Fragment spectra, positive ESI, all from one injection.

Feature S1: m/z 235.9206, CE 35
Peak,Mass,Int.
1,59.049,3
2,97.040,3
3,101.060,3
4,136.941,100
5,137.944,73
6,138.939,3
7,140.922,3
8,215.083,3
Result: Likely inorganic or metal-containing ion. Confidence 0.80. RT 425 s.

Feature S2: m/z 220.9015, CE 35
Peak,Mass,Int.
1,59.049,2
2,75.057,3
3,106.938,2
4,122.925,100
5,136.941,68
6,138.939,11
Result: Reads as salt cluster ion (CH4O6PK2+). Confidence 0.95. RT 425 s.

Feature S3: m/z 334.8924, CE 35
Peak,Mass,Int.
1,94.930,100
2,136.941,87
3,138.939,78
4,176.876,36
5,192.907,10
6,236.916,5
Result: Likely inorganic or metal-containing ion. Confidence 0.80. RT 425 s.

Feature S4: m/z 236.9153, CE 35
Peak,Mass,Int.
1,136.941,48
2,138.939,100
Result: Tentative composition C3H4NaO5P2S+. This scan alone may not settle the call. Confidence 0.89. RT 424 s.

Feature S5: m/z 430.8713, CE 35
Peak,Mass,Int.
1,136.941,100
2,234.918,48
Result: Likely inorganic or metal-containing ion. This scan alone may not settle the call. Confidence 0.78. RT 426 s.

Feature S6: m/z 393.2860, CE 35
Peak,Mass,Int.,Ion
1,57.070,8,C4H9+
2,66.976,3,
3,66.984,3,
4,128.953,4,
5,176.876,6,
6,274.060,3,
7,280.939,3,
8,290.327,3,
9,300.307,3,
10,302.188,7,
11,312.239,4,
12,350.324,3,
13,376.261,100,C21H34N3O3+ loss of NH3
14,380.716,3,
Result: Tentatively CC(C)(C)C(=O)Nc1cc(NC(=O)C(C)(C)C)cc(NC(=O)C(C)(C)C)c1 (C21H33N3O3, [M+NH4]+). Likely class: Benzene and substituted derivatives. This scan alone may not settle the call. Confidence 0.56. RT 419 s.
Possible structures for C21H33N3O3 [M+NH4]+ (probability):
CC(C)(C)C(=O)Nc1cc(NC(=O)C(C)(C)C)cc(NC(=O)C(C)(C)C)c1 0.56
not listed 0.44

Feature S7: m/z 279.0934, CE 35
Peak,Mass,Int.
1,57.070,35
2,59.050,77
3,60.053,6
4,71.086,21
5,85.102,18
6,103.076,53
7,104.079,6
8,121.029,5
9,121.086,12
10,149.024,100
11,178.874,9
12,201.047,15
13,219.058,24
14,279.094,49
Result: Tentative composition C18H16OP+. The spectrum may be mixed. RT 420 s.

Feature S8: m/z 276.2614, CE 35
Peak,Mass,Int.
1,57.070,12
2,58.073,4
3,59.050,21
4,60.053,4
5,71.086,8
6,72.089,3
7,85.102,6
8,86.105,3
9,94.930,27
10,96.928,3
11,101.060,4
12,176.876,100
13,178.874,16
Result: Ion formula C16H35O3+; adduct and structure open. The selected precursor is its M+1 isotope peak. RT 422 s.

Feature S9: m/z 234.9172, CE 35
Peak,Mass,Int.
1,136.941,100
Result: Likely inorganic or metal-containing ion. This scan alone may not settle the call. Confidence 0.78. RT 423 s.

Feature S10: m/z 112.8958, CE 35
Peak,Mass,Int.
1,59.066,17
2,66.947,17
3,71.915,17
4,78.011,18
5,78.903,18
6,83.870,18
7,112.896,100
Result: Likely inorganic or metal-containing ion. Confidence 0.65. RT 423 s.

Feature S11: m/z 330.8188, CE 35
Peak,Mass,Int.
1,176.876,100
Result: Likely inorganic or metal-containing ion. Confidence 0.65. RT 425 s.

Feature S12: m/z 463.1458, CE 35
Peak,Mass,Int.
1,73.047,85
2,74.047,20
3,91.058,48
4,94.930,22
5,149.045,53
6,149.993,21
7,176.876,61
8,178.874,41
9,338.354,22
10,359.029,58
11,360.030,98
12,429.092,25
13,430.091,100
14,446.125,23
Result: Likely siloxane background ion. This scan alone may not settle the call. Confidence 0.93. RT 422 s.

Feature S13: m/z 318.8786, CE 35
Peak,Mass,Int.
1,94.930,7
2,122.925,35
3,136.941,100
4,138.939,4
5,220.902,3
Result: Likely inorganic or metal-containing ion. Confidence 0.80. RT 425 s.

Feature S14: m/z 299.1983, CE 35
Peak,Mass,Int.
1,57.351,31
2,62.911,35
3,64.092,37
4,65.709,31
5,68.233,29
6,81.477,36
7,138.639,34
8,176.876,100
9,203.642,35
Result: Tentative composition C15H32KO3+. This ion alone may not settle the call. Some main peaks are unassigned, so the spectrum may be mixed. RT 425 s.

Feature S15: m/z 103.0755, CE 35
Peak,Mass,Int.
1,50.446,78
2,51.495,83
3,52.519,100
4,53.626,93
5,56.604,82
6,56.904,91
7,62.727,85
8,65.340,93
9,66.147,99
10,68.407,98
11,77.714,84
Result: Ion formula C5H11O2+; adduct and structure open. This scan alone may not settle the call. Some main peaks are unassigned, so the spectrum may be mixed. RT 419 s.

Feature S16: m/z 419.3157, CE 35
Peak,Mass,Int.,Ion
1,57.070,31,C4H9+
2,71.086,59,C5H11+
3,84.120,12,
4,85.102,20,C6H13+
5,112.896,12,
6,119.123,12,
7,149.024,100,C8H5O3+
8,176.876,14,
9,212.852,22,
10,300.727,11,
11,301.007,11,
12,320.994,12,
13,389.120,12,
14,411.190,12,
Result: Ion C26H43O4+, likely [M+H]+ of C26H42O4; structure open. Likely class: Benzene and substituted derivatives. This scan alone may not settle the call. Confidence 0.93. RT 416 s.
Possible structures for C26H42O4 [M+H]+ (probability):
Diisononyl phthalate, CC(C)CCCCCCOC(=O)c1ccccc1C(=O)OCCCCCCC(C)C 0.30
Bis(3,5,5-trimethylhexyl) phthalate, CC(CCOC(=O)c1ccccc1C(=O)OCCC(C)CC(C)(C)C)CC(C)(C)C 0.06
Dinonyl phthalate, CCCCCCCCCOC(=O)c1ccccc1C(=O)OCCCCCCCCC 0.03
Octyl decyl phthalate, CCCCCCCCCCOC(=O)c1ccccc1C(=O)OCCCCCCCC 0.03
not listed 0.58

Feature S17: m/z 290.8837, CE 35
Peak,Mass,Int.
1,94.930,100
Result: Likely inorganic or metal-containing ion. This scan alone may not settle the call. Confidence 0.78. RT 424 s.

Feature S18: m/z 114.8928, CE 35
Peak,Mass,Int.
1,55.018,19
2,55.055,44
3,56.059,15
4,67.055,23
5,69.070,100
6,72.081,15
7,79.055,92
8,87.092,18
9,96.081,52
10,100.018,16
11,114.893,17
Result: Unassigned. The spectrum may be mixed. RT 418 s.

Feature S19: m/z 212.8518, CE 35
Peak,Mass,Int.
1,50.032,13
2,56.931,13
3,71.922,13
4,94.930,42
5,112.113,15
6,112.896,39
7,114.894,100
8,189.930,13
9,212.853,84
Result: Likely inorganic or metal-containing ion. Confidence 0.80. RT 424 s.

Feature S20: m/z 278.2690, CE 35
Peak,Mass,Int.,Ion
1,57.070,35,C4H9+
2,59.050,100,C3H7O+
3,71.086,33,C5H11+
4,74.994,2,
5,83.086,5,C6H11+
6,85.102,26,C6H13+
7,103.076,77,C5H11O2+
8,118.883,2,
9,121.086,13,C5H13O3+
10,126.934,2,
11,149.024,8,
12,201.047,2,
13,219.058,4,
14,257.229,2,
Result: Tentatively 1-[2-(2-methoxyethoxy)ethoxy]decane, CCCCCCCCCCOCCOCCOC or a related isomer (C15H32O3, [M+NH4]+). Confidence 0.52. RT 417 s.
Possible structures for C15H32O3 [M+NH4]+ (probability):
1-[2-(2-methoxyethoxy)ethoxy]decane, CCCCCCCCCCOCCOCCOC 0.52
2-(1-decoxypropan-2-yloxy)ethanol, CCCCCCCCCCOCC(C)OCCO 0.04
not listed 0.44

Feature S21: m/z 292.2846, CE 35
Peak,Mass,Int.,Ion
1,57.034,3,
2,57.070,47,C4H9+
3,59.050,100,C3H7O+
4,69.070,4,
5,71.086,45,C5H11+
6,85.102,43,C6H13+
7,94.930,72,
8,96.928,54,
9,99.117,3,
10,117.092,11,C6H13O2+
11,135.102,5,C6H15O3+
Result: Ion C16H38NO3+, likely [M+NH4]+ of C16H34O3; structure open. Confidence 0.75. RT 423 s.

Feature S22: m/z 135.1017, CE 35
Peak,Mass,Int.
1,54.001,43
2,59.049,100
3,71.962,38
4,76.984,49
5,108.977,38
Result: Ion C6H15O3+, likely [M+H]+ of C6H14O3; structure open. Some main peaks are unassigned, so the spectrum may be mixed. RT 416 s.

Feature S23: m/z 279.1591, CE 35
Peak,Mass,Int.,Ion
1,57.070,32,C4H9+
2,59.050,61,C3H7O+
3,60.053,7,
4,71.086,15,C5H11+
5,85.101,12,C6H13+
6,86.105,6,
7,103.076,40,C5H11O2+
8,104.079,6,
9,121.086,8,C5H13O3+
10,149.024,100,C8H5O3+
11,149.968,6,
12,149.990,7,
13,201.047,12,
14,219.058,25,
Result: Ion C16H23O4+, likely [M+H]+ of C16H22O4; structure open. Likely class: Benzene and substituted derivatives. Confidence 0.86. The spectrum may be mixed. RT 417 s.
Possible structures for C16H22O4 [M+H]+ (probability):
Dibutyl phthalate, CCCCOC(=O)c1ccccc1C(=O)OCCCC 0.07
Diisobutyl phthalate, CC(C)COC(=O)c1ccccc1C(=O)OCC(C)C 0.05
Octyl hydrogen phthalate, CCCCCCCCOC(=O)c1ccccc1C(=O)O 0.05
not listed 0.83

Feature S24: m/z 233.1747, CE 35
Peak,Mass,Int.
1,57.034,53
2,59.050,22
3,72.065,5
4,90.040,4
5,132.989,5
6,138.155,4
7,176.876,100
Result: Ion formula C12H25O4+; adduct and structure open. This scan alone may not settle the call. Some main peaks are unassigned, so the spectrum may be mixed. The spectrum may be mixed. RT 423 s.

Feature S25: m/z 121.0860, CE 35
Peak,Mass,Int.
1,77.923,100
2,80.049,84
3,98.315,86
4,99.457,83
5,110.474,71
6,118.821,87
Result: Tentative composition C5H13O3+. This scan alone may not settle the call. Some main peaks are unassigned, so the spectrum may be mixed. RT 419 s.

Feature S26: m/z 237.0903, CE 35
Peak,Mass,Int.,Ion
1,56.050,100,C3H6N+
2,71.967,26,
3,88.021,28,C3H6NS+
4,166.019,23,
5,212.763,27,
Result: Ion C8H17N2O4S+, likely [M+H]+ of C8H16N2O4S; structure open. This scan alone may not settle the call. Confidence 0.89. RT 415 s.
Possible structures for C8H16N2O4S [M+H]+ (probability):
homolanthionine, NC(CCSCCC(N)C(=O)O)C(=O)O 0.42
not listed 0.58

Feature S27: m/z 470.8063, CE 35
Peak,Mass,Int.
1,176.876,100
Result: Likely inorganic or metal-containing ion. This scan alone may not settle the call. Confidence 0.78. RT 426 s.

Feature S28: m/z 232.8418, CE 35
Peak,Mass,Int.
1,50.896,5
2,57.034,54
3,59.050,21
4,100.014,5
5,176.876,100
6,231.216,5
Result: No annotation. The spectrum may be mixed. RT 425 s.

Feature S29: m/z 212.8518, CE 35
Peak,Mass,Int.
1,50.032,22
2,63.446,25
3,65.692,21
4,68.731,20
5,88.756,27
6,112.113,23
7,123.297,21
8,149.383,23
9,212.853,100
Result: Likely inorganic or metal-containing ion. This scan alone may not settle the call. Confidence 0.78. RT 418 s.

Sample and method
Species: Vibrio cholerae
Mass spectrometer: Thermo Fusion Orbitrap
Material: bacterial cells
Strain: N16961 background
Method: hilic pos
Sample: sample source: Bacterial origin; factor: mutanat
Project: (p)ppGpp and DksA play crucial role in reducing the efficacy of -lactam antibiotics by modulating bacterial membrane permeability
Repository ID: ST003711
